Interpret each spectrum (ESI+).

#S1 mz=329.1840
144.0807 | 2542 [C10H10N+] / 168.9884 | 854 / 176.9898 | 671
199.1145 | 630 / 204.1033 | 10000 [C12H14NO2+] / 205.1081 | 1544
206.1211 | 1219 / 214.0400 | 529 / 218.8372 | 569
246.9539 | 732 / 257.9862 | 610 / 269.1689 | 1118
285.1823 | 569 / 298.1011 | 610 / 305.0067 | 569
309.0022 | 569 / 327.2603 | 589 / 329.1847 | 975 [C19H25N2O3+ (precursor)]
Result: Ion formula probably C19H25N2O3+. This scan alone may not settle the call. Elutes at 3.6 min.

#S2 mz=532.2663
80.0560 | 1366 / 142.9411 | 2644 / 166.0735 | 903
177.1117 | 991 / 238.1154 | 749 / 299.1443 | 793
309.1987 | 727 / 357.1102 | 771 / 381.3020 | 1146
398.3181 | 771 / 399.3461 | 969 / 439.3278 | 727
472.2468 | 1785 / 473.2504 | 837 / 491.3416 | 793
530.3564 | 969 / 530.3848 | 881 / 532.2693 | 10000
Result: Losses from the precursor: C2H4O2 to 472.2468. No confident formula. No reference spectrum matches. Elutes at 4.0 min.

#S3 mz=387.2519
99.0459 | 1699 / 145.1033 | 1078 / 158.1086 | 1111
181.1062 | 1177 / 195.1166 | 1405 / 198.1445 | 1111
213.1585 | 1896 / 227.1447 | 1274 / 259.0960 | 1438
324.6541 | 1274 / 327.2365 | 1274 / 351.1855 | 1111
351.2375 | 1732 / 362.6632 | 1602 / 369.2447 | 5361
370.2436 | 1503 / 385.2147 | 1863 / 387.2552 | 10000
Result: Ion formula probably C24H35O4+. Elutes at 3.8 min.

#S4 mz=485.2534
89.0609 | 473 / 144.0758 | 545 / 145.0674 | 560
179.0824 | 383 / 191.0689 | 985 [C11H11O3+] / 221.1393 | 359
225.0905 | 292 / 271.1372 | 588 / 379.2295 | 402 [C25H31O3+]
380.2245 | 368 / 407.2240 | 2239 [C26H31O4+ (C2H6O3 lost)] / 408.2246 | 803
425.2360 | 1487 [C26H33O5+ (C2H4O2 lost)] / 426.2399 | 430 / 467.2410 | 10000 [C28H35O6+ (H2O lost)]
468.2459 | 2468 / 469.2547 | 756 / 485.2523 | 3667 [C28H37O7+ (precursor)]
Result: Ion formula probably C28H37O7+. This scan alone may not settle the call. Elutes at 3.9 min.

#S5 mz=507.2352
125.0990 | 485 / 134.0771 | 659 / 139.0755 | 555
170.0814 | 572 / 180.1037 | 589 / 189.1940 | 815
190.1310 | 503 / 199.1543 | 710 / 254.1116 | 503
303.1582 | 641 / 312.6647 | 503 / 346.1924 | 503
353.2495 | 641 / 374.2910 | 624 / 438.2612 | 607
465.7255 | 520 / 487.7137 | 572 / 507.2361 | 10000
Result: Ion formula probably C28H36NaO7+. Another ion of the same compound would help confirm this. Elutes at 3.9 min.

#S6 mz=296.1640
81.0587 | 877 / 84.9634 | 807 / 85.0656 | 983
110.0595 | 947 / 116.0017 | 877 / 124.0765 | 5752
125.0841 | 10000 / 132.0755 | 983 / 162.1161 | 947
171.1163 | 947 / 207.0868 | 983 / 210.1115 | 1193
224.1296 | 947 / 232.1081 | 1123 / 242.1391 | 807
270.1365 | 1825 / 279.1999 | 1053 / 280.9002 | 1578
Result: Fragments with one fitting formula: 124.0765 C7H10NO+, 85.0656 C5H9O+. No confident formula. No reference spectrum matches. Elutes at 3.6 min.

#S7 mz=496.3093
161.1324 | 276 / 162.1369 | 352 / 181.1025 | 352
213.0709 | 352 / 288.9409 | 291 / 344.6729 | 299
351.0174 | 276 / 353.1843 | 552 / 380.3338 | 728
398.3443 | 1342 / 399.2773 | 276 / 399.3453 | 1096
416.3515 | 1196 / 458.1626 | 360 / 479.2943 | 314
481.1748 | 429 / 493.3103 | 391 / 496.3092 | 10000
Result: Ion formula probably C27H46NO5S+. Elutes at 3.8 min.

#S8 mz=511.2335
121.1025 | 1019 [C9H13+] / 130.1055 | 1019 / 142.0262 | 995
142.9355 | 1093 / 149.0966 | 1093 [C10H13O+] / 166.0520 | 1748
174.0888 | 995 / 215.1463 | 995 [C12H23OS+] / 234.1120 | 2330
300.1573 | 995 / 396.2629 | 1530 / 413.2657 | 10000 [C24H38NaO4+ (H2O4S lost)]
414.2744 | 1626 / 415.2656 | 1262 / 432.2516 | 1990
432.3167 | 1044 / 450.2621 | 3374 / 468.2669 | 1165
Result: Ion C24H40NaO8S+, likely [M+Na]+ of C24H40O8S; structure open. This scan alone may not settle the call. Elutes at 4.0 min.

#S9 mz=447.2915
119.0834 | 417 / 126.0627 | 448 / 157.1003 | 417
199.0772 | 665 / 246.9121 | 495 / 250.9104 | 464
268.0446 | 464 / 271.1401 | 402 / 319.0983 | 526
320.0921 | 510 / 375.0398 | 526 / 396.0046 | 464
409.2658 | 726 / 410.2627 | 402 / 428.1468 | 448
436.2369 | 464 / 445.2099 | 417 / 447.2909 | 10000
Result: Ion formula probably C21H44NaO8+. Another ion of the same compound would help confirm this. Elutes at 3.9 min.

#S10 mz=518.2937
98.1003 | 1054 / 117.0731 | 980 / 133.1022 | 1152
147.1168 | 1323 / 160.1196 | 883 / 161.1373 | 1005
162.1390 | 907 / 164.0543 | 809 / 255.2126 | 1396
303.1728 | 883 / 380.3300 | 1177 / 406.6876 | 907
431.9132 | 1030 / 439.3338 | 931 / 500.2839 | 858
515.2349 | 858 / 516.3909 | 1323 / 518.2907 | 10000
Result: Ion formula probably C27H45NNaO5S+. Another ion of the same compound would help confirm this. Elutes at 3.8 min.

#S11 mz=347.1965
116.0110 | 801 / 134.0955 | 1373 [C9H12N+] / 135.1053 | 824
152.0712 | 687 [C8H10NO2+] / 171.9639 | 755 / 191.1224 | 732
203.9657 | 961 / 204.0969 | 1190 / 206.1167 | 1190 [C12H16NO2+]
220.0961 | 1740 [C12H14NO3+] / 222.1142 | 10000 [C12H16NO3+] / 223.1181 | 961
253.0895 | 1007 / 257.1288 | 1510 [C15H17N2O2+ (C4H10O2 lost)] / 281.0158 | 732
303.1262 | 824 / 303.1517 | 732 / 336.1938 | 755
Result: Ion formula probably C19H27N2O4+. Elutes at 3.5 min.

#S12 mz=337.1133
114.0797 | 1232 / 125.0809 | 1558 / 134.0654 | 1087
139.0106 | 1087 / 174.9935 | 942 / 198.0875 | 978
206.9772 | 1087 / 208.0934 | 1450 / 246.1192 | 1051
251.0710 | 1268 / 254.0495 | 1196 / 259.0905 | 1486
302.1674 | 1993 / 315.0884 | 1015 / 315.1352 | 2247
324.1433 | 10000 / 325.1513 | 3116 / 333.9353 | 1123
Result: No confident formula. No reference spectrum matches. Elutes at 3.6 min.

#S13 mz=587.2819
164.0708 | 365 / 211.1218 | 532 [C14H15N2+] / 283.1499 | 211
343.1657 | 10000 [C19H23N2O4+] / 344.1699 | 1064 / 466.2346 | 412
467.2439 | 424
Result: Ion C33H39N4O6+, likely [M+H]+ of C33H38N4O6; structure open. Class: Tetrapyrroles and derivatives. Elutes at 3.7 min.
Candidates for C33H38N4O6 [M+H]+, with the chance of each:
- 12% C=CC1=C(C)C(Cc2[nH]c(C=C3N=C(CC4NC(=O)C(C)=C4C=C)C(C)=C3CCC(=O)O)c(CCC(=O)O)c2C)NC1=O (in silico)
- 88% other

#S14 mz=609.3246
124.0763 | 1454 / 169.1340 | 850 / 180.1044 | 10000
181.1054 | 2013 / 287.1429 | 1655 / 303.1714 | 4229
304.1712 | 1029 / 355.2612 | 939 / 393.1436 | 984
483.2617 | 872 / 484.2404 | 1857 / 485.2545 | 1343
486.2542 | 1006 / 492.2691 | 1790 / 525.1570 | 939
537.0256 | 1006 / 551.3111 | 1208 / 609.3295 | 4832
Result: Ion formula probably C33H45N4O7+. This scan alone may not settle the call. Elutes at 3.9 min.

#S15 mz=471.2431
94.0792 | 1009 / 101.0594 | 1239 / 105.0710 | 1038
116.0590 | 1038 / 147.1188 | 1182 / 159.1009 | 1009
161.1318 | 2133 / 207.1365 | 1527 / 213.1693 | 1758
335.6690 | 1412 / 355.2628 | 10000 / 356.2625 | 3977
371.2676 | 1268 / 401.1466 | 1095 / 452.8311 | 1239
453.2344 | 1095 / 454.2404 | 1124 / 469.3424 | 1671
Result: Ion formula probably C24H39O7S+. This scan alone may not settle the call. Much of the strong signal is not assigned to this ion. Elutes at 4.0 min.

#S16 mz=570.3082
178.1154 | 1721 / 232.0403 | 911 / 235.1596 | 1114
318.1839 | 1013 / 353.1841 | 2734 / 395.3251 | 1165
402.2234 | 1089 / 412.3206 | 1924 [C27H42NO2+] / 444.1571 | 1114
445.9271 | 1013 / 463.2487 | 911 [C26H39O5S+] / 481.2611 | 988 [C26H41O6S+ (C3H7NO2 lost)]
492.2835 | 886 / 510.2848 | 3013 [C27H44NO6S+ (C2H4O2 lost)] / 552.3452 | 1038
557.9225 | 886 / 568.2663 | 1013 / 570.3072 | 10000 [C29H48NO8S+ (precursor)]
Result: Ion formula probably C29H48NO8S+. This scan alone may not settle the call. Elutes at 3.6 min.

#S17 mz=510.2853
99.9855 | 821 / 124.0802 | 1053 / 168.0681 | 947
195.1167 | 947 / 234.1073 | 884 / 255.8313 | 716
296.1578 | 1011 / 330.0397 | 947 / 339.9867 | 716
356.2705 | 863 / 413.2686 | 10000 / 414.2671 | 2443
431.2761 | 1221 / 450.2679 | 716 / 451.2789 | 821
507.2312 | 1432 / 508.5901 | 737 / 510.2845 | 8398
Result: No confident formula. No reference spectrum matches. Elutes at 4.0 min.

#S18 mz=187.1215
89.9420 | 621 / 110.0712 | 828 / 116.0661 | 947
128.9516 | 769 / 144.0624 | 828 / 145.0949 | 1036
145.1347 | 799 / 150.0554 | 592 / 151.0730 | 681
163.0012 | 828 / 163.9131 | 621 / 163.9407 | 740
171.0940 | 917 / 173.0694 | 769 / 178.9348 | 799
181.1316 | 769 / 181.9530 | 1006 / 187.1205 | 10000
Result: The ion is C10H16N2Na+. Another ion of the same compound would help confirm this. Elutes at 4.1 min.

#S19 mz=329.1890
121.0616 | 884 [C3H9N2O3+] / 130.0783 | 884 / 135.0455 | 915
138.0490 | 945 / 144.0812 | 2834 [C10H10N+] / 149.0582 | 1281
163.0754 | 915 [C10H11O2+] / 174.0968 | 1067 / 192.0984 | 915
204.1013 | 10000 [C12H14NO2+] / 205.1066 | 4055 / 206.1114 | 975
211.0915 | 915 / 257.1003 | 884 / 259.1465 | 1433
270.1552 | 975 / 293.2327 | 1006 / 329.1881 | 1799 [C19H25N2O3+ (precursor)]
Result: Ion formula probably C19H25N2O3+. This scan alone may not settle the call. Elutes at 4.0 min.

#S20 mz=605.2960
148.0782 | 3931 / 164.0701 | 1265 [C9H10NO2+] / 166.0871 | 5840 [C9H12NO2+]
180.1020 | 6851 [C10H14NO2+] / 243.1097 | 1149 [C9H15N4O4+] / 271.1478 | 2690 [C21H19+]
273.1249 | 1541 [C15H17N2O3+] / 287.1348 | 1218 [C11H19N4O5+] / 289.1537 | 10000 [C16H21N2O3+]
290.1548 | 2115 / 291.1704 | 4690 [C16H23N2O3+] / 303.1393 | 2483 [C21H19O2+]
303.1722 | 3403 / 305.1528 | 1426 [C21H21O2+] / 411.2179 | 1172
527.2073 | 1333 / 545.2000 | 1816 / 605.2896 | 1104
Result: Ion formula probably C33H41N4O7+. This scan alone may not settle the call. Elutes at 4.0 min.

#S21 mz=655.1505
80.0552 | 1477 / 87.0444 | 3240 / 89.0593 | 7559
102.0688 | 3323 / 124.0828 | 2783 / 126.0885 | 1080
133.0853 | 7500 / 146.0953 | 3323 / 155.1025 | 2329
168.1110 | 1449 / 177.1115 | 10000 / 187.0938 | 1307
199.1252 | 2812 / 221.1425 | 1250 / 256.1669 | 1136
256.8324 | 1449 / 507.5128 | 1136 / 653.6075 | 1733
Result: Fragments with one fitting formula: 89.0593 C4H9O2+, 87.0444 C4H7O2+. No confident formula. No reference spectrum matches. Elutes at 4.1 min.

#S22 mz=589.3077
164.0715 | 320 / 211.1227 | 341 / 343.1663 | 10000 [C19H23N2O4+]
344.1694 | 2074 / 466.2330 | 476 [C26H32N3O5+] / 467.2389 | 487
589.3029 | 797 [C33H41N4O6+ (precursor)]
Result: [M+H]+ of C33H40N4O6; best candidate, uncertain: C=CC1=C(C)C(CC2=NC(=Cc3[nH]c(CC4NC(=O)C(C)=C4CC)c(C)c3CCC(=O)O)C(CCC(=O)O)=C2C)NC1=O. Class: Tetrapyrroles and derivatives. Elutes at 3.7 min.
Candidates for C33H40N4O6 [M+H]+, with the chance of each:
- 59% C=CC1=C(C)C(CC2=NC(=Cc3[nH]c(CC4NC(=O)C(C)=C4CC)c(C)c3CCC(=O)O)C(CCC(=O)O)=C2C)NC1=O
- 41% other

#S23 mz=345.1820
119.0512 | 1021 / 135.1138 | 1166 [C5H15N2O2+] / 138.0879 | 1108
144.0793 | 4343 / 150.0328 | 1021 / 158.0983 | 1254
163.0741 | 1021 / 169.0867 | 1050 [C9H13O3+] / 174.0962 | 1604
178.0861 | 2419 [C10H12NO2+] / 182.0050 | 1050 / 192.1067 | 1078
204.1010 | 9419 [C12H14NO2+] / 205.1076 | 2041 / 220.0982 | 10000 [C12H14NO3+]
221.1078 | 1866 / 222.1105 | 4490 / 329.1716 | 1166
Result: Ion C19H25N2O4+, likely [M+H]+ of C19H24N2O4; structure open. Elutes at 3.6 min.

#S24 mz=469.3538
127.1139 | 1350 / 147.1203 | 2332 / 253.1964 | 3083 [C19H25+]
255.2107 | 3389 [C19H27+] / 271.2106 | 1886 / 293.2248 | 1334
311.2362 | 1411 / 355.2618 | 10000 [C24H35O2+] / 373.2794 | 1503
379.2946 | 2930 / 380.3094 | 1549 / 397.3111 | 5674 [C27H41O2+ (H8O4 lost)]
398.3147 | 2869 / 415.3229 | 5186 [C27H43O3+ (3 H2O lost)] / 433.3298 | 3313 [C27H45O4+ (2 H2O lost)]
434.3314 | 1242 / 467.2094 | 1320 / 469.3557 | 1902 [C27H49O6+ (precursor)]
Result: Ion C27H49O6+, likely [M+H]+ of C27H48O6; structure open. Class: Steroids and steroid derivatives. Elutes at 4.0 min.

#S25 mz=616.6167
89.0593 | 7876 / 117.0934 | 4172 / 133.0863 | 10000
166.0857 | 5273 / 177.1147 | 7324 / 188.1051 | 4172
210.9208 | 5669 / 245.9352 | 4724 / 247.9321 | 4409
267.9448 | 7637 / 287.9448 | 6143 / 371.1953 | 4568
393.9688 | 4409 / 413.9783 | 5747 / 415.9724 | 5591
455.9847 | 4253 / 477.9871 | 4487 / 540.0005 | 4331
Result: Likely inorganic or metal-containing ion. This scan alone may not settle the call. Elutes at 4.1 min.

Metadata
Source: Homo sapiens
Instrument: impact
Preparation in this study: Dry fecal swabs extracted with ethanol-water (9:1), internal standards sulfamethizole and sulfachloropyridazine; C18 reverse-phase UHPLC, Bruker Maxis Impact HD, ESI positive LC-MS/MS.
Extract: ethanol-water (9:1)
Material: feces
Time: day 6
Clinical group: healthy
Method: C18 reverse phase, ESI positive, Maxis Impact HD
Dataset: Malawi Legume Study
